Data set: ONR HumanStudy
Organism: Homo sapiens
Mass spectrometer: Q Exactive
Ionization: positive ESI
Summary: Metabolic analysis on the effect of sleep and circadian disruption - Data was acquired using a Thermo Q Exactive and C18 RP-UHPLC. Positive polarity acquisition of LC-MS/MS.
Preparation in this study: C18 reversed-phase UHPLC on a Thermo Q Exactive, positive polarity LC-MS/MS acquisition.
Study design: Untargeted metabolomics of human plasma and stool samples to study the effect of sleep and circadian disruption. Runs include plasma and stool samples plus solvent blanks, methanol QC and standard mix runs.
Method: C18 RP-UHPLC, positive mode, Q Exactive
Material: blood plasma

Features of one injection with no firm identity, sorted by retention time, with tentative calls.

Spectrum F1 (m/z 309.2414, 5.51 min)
55.0546:12[C4H7+] 57.0703:12[C4H9+] 67.0545:31[C5H7+] 69.0701:35[C5H9+] 71.0857:22[C5H11+] 79.0543:24[C6H7+] 81.0335:20[C5H5O+] 81.0699:39[C6H9+] 83.0492:11[C5H7O+] 83.0855:18[C6H11+] 91.0541:13[C7H7+] 93.0697:39[C7H9+] 95.0490:25[C6H7O+] 95.0854:30[C7H11+] 97.1010:19[C7H13+] 99.0803:17[C6H11O+] 105.0699:15[C8H9+] 107.0855:34[C8H11+] 109.1011:27[C8H13+] 119.0854:16[C9H11+] 121.1012:21[C9H13+] 123.1169:12[C9H15+] 125.0961:17[C8H13O+] 133.1013:21[C10H13+] 135.1167:23[C10H15+] 147.1170:20[C11H15+] 149.1326:17[C11H17+] 151.1117:54[C10H15O+] 161.1323:22[C12H17+] 165.1274:9[C11H17O+] 179.1430:26[C12H19O+] 203.1275:8 231.2103:10[C17H27+ (loss of C2H6O3)] 259.2091:9 277.2153:100[C18H29O2+ (loss of CH4O)] 278.2185:22
Best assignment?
Likely the lipid FA 18:3;O methyl ester (C19H32O3, [M+H]+). (p = 0.75)

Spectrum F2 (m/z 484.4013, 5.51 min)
57.0703:34[C4H9+] 67.0545:32[C5H7+] 69.0701:28[C5H9+] 71.0857:45[C5H11+] 73.0286:27[C3H5O2+] 81.0699:59[C6H9+] 83.0856:27[C6H11+] 85.1011:21[C6H13+] 89.0596:52 93.0698:22[C7H9+] 95.0854:58[C7H11+] 97.1011:22[C7H13+] 107.0855:21[C8H11+] 109.1012:37[C8H13+] 119.0856:22[C9H11+] 121.0649:25[C8H9O+] 121.1012:21[C9H13+] 123.1169:25[C9H15+] 133.0859:34 133.1012:19[C10H13+] 135.1169:25[C10H15+] 141.1274:15[C9H17O+] 153.1274:16[C10H17O+] 175.1507:18 279.2312:35[C18H31O2+] 315.1797:23 389.3411:23[C26H45O2+ (loss of C2H9NO3)] 403.3568:63[C27H47O2+ (loss of CH7NO3)] 404.3608:20 413.3413:71[C28H45O2+ (loss of H9NO3)] 414.3445:26 431.3520:100[C28H47O3+ (loss of 2 H2O + NH3)] 432.3551:39 443.2047:23 447.3483:15 449.3625:23[C28H49O4+ (loss of H2O + NH3)]
What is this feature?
Likely formula C28H50O5 ([M+NH4]+, ion C28H54NO5+). (p = 0.85)

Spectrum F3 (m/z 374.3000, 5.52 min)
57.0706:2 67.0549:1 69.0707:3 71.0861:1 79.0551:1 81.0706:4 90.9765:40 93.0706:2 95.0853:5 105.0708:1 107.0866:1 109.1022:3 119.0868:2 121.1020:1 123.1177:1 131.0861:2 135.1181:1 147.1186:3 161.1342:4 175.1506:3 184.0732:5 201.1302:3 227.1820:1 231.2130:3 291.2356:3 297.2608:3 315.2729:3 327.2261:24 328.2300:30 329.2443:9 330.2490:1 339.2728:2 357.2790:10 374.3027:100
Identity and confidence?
Tentative composition C22H41NNaO2+. This ion alone may not settle the call.

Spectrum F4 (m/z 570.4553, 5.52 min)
57.0702:14[C4H9+] 69.0706:6[C5H9+] 71.0858:20[C5H11+] 81.0707:8[C6H9+] 83.0865:5[C6H11+] 85.1012:10[C6H13+] 87.0449:6[C4H7O2+] 89.0596:100[C4H9O2+] 90.0637:5 95.0853:9[C7H11+] 97.1012:11[C7H13+] 99.0808:5[C6H11O+] 104.1080:7 125.0966:4 133.0860:66[C6H13O3+] 177.1122:18[C8H17O4+] 184.0734:14 189.1128:11[C9H17O4+] 277.2191:8 295.2256:10[C18H31O3+] 371.2283:11[C16H35O9+]
Which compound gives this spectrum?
Tentatively CCCCCCCCCCCCCOCCOCCOCCOCCOCCOCCOCCOCCO or a related isomer (C29H60O9, [M+NH4]+). (p = 0.51).
Chance of each structure for C29H60O9 [M+NH4]+: 0.51 CCCCCCCCCCCCCOCCOCCOCCOCCOCCOCCOCCOCCO; 0.05 CC(C)CCCCCCCCCCOCCOCCOCCOCCOCCOCCOCCOCCO; 0.04 CCCCCCCCCCCC(C)OCCOCCOCCOCCOCCOCCOCCOCCO; 0.40 not listed

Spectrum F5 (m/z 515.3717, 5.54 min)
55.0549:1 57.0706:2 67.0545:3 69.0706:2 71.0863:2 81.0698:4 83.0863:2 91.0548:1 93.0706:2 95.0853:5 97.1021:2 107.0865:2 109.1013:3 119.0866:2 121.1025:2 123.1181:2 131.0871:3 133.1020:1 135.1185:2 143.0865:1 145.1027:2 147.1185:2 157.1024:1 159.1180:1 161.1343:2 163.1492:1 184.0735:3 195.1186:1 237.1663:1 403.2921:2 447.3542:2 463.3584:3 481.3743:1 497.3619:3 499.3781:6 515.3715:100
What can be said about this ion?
Neutral losses: H2O to 497.3619. Fragments with one fitting formula: 163.1492 C12H19+, 159.1180 C12H15+, 157.1024 C12H13+, 143.0865 C11H11+, 133.1020 C10H13+, 123.1181 C9H15+, 121.1025 C9H13+, 119.0866 C9H11+, 109.1013 C8H13+, 107.0865 C8H11+, 97.1021 C7H13+, 95.0853 C7H11+, 93.0706 C7H9+, 91.0548 C7H7+, 83.0863 C6H11+, 81.0698 C6H9+, 71.0863 C5H11+, 69.0706 C5H9+, 67.0545 C5H7+, 57.0706 C4H9+, 55.0549 C4H7+. No formula scored well. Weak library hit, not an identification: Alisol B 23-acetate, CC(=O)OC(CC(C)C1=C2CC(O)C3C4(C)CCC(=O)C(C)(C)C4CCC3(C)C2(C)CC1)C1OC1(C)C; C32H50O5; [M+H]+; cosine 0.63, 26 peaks.

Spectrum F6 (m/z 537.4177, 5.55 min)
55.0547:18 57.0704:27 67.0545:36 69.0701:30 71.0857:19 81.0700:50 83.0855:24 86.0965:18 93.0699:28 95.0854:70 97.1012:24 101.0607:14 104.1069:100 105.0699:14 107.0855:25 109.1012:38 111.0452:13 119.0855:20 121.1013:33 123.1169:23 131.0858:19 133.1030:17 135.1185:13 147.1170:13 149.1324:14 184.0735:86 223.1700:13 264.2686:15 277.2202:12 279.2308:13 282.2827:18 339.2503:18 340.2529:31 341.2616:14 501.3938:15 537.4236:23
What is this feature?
Neutral losses: 2 H2O to 501.3938. Fragments with one fitting formula: 149.1324 C11H17+, 147.1170 C11H15+, 131.0858 C10H11+, 123.1169 C9H15+, 121.1013 C9H13+, 119.0855 C9H11+, 111.0452 C6H7O2+, 109.1012 C8H13+, 107.0855 C8H11+, 105.0699 C8H9+, 104.1069 C5H14NO+, 101.0607 C5H9O2+, 97.1012 C7H13+, 95.0854 C7H11+, 93.0699 C7H9+, 86.0965 C5H12N+, 83.0855 C6H11+, 81.0700 C6H9+, 71.0857 C5H11+, 69.0701 C5H9+, 67.0545 C5H7+, 57.0704 C4H9+, 55.0547 C4H7+. No formula scored well. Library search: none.

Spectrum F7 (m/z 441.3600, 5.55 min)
55.0547:28[C4H7+] 57.0703:55[C4H9+] 67.0545:51[C5H7+] 69.0701:74[C5H9+] 71.0858:65[C5H11+] 73.0285:28[C3H5O2+] 81.0699:97[C6H9+] 83.0856:80[C6H11+] 85.1014:29[C6H13+] 93.0699:32[C7H9+] 95.0854:98[C7H11+] 97.1011:74[C7H13+] 107.0857:32[C8H11+] 109.1012:94[C8H13+] 111.1168:42[C8H15+] 119.0855:30[C9H11+] 121.0663:27 121.1011:35[C9H13+] 123.1169:57[C9H15+] 133.1012:34[C10H13+] 135.1170:31[C10H15+] 137.1325:31[C10H17+] 149.1327:31[C11H17+] 159.0915:36 161.1327:25[C12H17+] 163.1483:38[C12H19+] 184.0735:26 188.0706:100 205.1001:33 271.1534:25[C14H23O5+] 377.3411:99[C25H45O2+ (loss of CH2O2 + H2O)] 378.3443:30 387.3258:98[C26H43O2+ (loss of 3 H2O)] 388.3288:30 405.3349:66[C26H45O3+ (loss of 2 H2O)] 423.3491:29[C26H47O4+ (loss of H2O)]
Annotation?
Tentative composition C26H49O5+. (p = 0.63)

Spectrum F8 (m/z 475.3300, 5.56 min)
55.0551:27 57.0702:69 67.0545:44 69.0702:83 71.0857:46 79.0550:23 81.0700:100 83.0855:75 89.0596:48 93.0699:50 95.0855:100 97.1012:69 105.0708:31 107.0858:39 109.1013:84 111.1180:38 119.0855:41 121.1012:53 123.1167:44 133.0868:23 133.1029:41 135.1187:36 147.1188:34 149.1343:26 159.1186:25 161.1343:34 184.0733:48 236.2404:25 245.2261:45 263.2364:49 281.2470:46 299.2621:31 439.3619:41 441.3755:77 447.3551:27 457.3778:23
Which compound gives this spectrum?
Fragments with one fitting formula: 123.1167 C9H15+, 121.1012 C9H13+, 119.0855 C9H11+, 111.1180 C8H15+, 109.1013 C8H13+, 107.0858 C8H11+, 105.0708 C8H9+, 97.1012 C7H13+, 95.0855 C7H11+, 93.0699 C7H9+, 89.0596 C4H9O2+, 83.0855 C6H11+, 81.0700 C6H9+, 79.0550 C6H7+, 71.0857 C5H11+, 69.0702 C5H9+, 67.0545 C5H7+, 57.0702 C4H9+, 55.0551 C4H7+. Ranked ion formulas (unconfirmed): C25H47O8+ (score 0.10, explains 90%). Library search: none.

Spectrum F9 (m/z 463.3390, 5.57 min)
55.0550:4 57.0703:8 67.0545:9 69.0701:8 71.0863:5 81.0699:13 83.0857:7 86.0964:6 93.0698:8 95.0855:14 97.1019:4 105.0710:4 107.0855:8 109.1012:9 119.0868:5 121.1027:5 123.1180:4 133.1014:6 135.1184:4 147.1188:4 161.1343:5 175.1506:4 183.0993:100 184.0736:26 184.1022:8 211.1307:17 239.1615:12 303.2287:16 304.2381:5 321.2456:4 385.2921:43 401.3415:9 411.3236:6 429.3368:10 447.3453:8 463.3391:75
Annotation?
Neutral losses: C6H6 to 385.2921. Fragments with one fitting formula: 133.1014 C10H13+, 119.0868 C9H11+, 109.1012 C8H13+, 107.0855 C8H11+, 95.0855 C7H11+, 93.0698 C7H9+, 86.0964 C5H12N+, 83.0857 C6H11+, 81.0699 C6H9+, 71.0863 C5H11+, 69.0701 C5H9+, 67.0545 C5H7+, 57.0703 C4H9+. No formula scored well. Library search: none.

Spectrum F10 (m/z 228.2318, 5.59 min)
55.0547:8[C4H7+] 56.0503:1[C3H6N+] 57.0703:6[C4H9+] 67.0545:2[C5H7+] 69.0701:14[C5H9+] 70.0654:13[C4H8N+] 71.0857:5[C5H11+] 81.0699:3[C6H9+] 83.0856:12[C6H11+] 84.0808:15[C5H10N+] 85.1019:1[C6H13+] 95.0854:3[C7H11+] 97.1011:7[C7H13+] 98.0973:2[C6H12N+] 109.1025:2[C8H13+] 111.1168:2[C8H15+] 116.9517:9 117.9596:6 118.9492:2 118.9676:5 119.9752:10 121.9739:1 134.9623:6 135.9715:2 141.9852:3 142.9918:2 145.9544:4 163.9648:22 164.9661:2 165.9623:3 181.9754:2 186.9811:2 210.2218:5[C14H28N+ (loss of H2O)] 211.1260:13 212.1315:2 228.2319:100[C14H30NO+ (precursor)]
Which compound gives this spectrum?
Likely formula C14H29NO ([M+H]+, ion C14H30NO+). (p = 0.89)

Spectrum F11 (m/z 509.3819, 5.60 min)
57.0703:2 71.0857:2 81.0700:1 95.0854:2 104.1069:3 184.0735:2 321.2395:3[C18H34NaO3+] 339.2503:47 340.2537:12 509.3818:100[C28H54NaO6+ (precursor)]
What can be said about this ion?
Tentative composition C28H54NaO6+. (p = 0.50)

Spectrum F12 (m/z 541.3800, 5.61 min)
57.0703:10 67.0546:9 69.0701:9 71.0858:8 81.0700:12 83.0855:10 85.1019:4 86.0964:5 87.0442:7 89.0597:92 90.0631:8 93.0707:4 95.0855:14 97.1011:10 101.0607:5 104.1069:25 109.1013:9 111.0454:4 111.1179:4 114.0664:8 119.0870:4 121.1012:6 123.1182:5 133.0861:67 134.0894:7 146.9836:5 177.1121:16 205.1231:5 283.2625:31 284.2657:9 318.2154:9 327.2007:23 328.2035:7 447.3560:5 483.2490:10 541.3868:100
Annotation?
Fragments with one fitting formula: 121.1012 C9H13+, 109.1013 C8H13+, 104.1069 C5H14NO+, 101.0607 C5H9O2+, 97.1011 C7H13+, 95.0855 C7H11+, 89.0597 C4H9O2+, 87.0442 C4H7O2+, 86.0964 C5H12N+, 83.0855 C6H11+, 81.0700 C6H9+, 71.0858 C5H11+, 69.0701 C5H9+, 67.0546 C5H7+, 57.0703 C4H9+. No formula scored well. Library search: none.

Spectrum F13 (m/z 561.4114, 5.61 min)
69.0706:1[C5H9+] 81.0700:1[C6H9+] 89.0605:1 95.0856:2[C7H11+] 104.1068:2 109.1024:1 184.0757:1 245.1548:1[C16H21O2+] 247.1667:3[C14H24NaO2+] 281.1707:2[C14H26NaO4+] 283.2622:4[C18H35O2+] 337.1773:1 337.1960:1[C17H30NaO5+] 337.2343:33[C18H34NaO4+] 338.2376:8 339.2500:16[C18H36NaO4+] 340.2541:3 543.4044:3[C32H56NaO5+ (loss of H2O)] 544.4044:1 545.4257:1 561.4115:100[C32H58NaO6+ (precursor)]
Best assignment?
Tentative composition C32H58NaO6+. A better scan would help confirm this. (p = 0.71)

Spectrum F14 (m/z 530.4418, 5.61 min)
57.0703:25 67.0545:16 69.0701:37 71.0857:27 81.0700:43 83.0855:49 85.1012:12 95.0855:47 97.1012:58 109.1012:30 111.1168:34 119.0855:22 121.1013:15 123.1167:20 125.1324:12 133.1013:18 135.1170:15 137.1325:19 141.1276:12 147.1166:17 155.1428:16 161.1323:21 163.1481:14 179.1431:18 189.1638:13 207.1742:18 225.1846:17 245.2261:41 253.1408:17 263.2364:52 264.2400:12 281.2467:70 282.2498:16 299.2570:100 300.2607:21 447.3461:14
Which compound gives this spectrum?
Ranked ion formulas (unconfirmed): C30H60NO6+ (score 0.76, explains 96%). If C30H60NO6+: main product ions: 299.2570 C18H35O3+, 281.2467 C18H33O2+, 263.2364 C18H31O+, 245.2261 C18H29+, 225.1846 C14H25O2+, 207.1742 C14H23O+, 189.1638 C14H21+, 179.1431 C12H19O+, 163.1481 C12H19+, 161.1323 C12H17+, 155.1428 C10H19O+, 147.1166 C11H15+, 141.1276 C9H17O+, 137.1325 C10H17+, 135.1170 C10H15+, 133.1013 C10H13+, 125.1324 C9H17+, 123.1167 C9H15+, 121.1013 C9H13+, 119.0855 C9H11+, 111.1168 C8H15+, 109.1012 C8H13+, 97.1012 C7H13+, 95.0855 C7H11+, 85.1012 C6H13+, 83.0855 C6H11+, 81.0700 C6H9+, 71.0857 C5H11+, 69.0701 C5H9+, 67.0545 C5H7+, 57.0703 C4H9+. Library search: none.

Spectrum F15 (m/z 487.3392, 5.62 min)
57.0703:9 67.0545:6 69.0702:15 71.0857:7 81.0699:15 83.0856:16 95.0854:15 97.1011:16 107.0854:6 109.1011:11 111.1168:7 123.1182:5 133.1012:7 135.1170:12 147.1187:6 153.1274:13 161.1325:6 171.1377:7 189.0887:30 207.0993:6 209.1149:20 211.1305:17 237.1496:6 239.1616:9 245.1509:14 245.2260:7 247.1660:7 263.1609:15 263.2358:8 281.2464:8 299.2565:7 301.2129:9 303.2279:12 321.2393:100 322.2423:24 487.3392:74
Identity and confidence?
Fragments with one fitting formula: 161.1325 C12H17+, 135.1170 C10H15+, 133.1012 C10H13+, 111.1168 C8H15+, 109.1011 C8H13+, 107.0854 C8H11+, 97.1011 C7H13+, 95.0854 C7H11+, 83.0856 C6H11+, 81.0699 C6H9+, 71.0857 C5H11+, 69.0702 C5H9+, 67.0545 C5H7+, 57.0703 C4H9+. No formula scored well. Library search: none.
